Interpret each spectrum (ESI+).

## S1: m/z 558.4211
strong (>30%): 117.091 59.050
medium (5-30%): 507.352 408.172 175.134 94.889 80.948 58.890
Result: Fragments with one fitting formula: 117.091 C6H13O2+, 59.050 C3H7O+. Formula: undetermined. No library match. Observed at 4.9 min.

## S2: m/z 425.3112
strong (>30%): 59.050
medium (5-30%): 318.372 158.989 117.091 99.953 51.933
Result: Likely PPG (7), CC(O)COC(C)COC(C)COC(C)COC(C)COC(C)COC(C)CO (C21H44O8, [M+H]+). Likely class: Organooxygen compounds. Observed at 4.2 min.
Possible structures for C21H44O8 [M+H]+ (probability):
  PPG (7), CC(O)COC(C)COC(C)COC(C)COC(C)COC(C)COC(C)CO, p=79%
  something else, p=21%
Assigned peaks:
  59.050 C3H7O+
  117.091 C6H13O2+

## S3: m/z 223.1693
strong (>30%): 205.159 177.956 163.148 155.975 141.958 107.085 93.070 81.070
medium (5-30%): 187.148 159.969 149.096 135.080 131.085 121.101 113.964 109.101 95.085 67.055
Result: Tentative composition C14H23O2+. Observed at 7.6 min.
Assigned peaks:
  67.055 C5H7+
  81.070 C6H9+
  93.070 C7H9+
  95.085 C7H11+
  107.085 C8H11+
  109.101 C8H13+
  121.101 C9H13+
  135.080 C9H11O+ (C5H12O lost)
  149.096 C10H13O+ (C4H10O lost)
  163.148 C12H19+ (C2H4O2 lost)
  187.148 C14H19+ (2 H2O lost)
  205.159 C14H21O+ (H2O lost)

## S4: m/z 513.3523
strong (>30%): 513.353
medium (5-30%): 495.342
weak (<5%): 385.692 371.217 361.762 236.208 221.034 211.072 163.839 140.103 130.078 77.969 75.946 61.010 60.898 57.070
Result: Mass differences fit H2O to 495.342. Fragments with one fitting formula: 57.070 C4H9+. Formula: undetermined. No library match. Observed at 8.2 min.

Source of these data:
Source: Homo sapiens
Acquired on: Q Exactive
Extract: methanol-water (4:1)
Time: Visit1
Method: C18 positive mode Q Exactive
Sampling clock time: 23:15
Clinical group: sleep deprivation
Material: blood plasma
Dataset: ONR Primary - Human-Plasma
MassIVE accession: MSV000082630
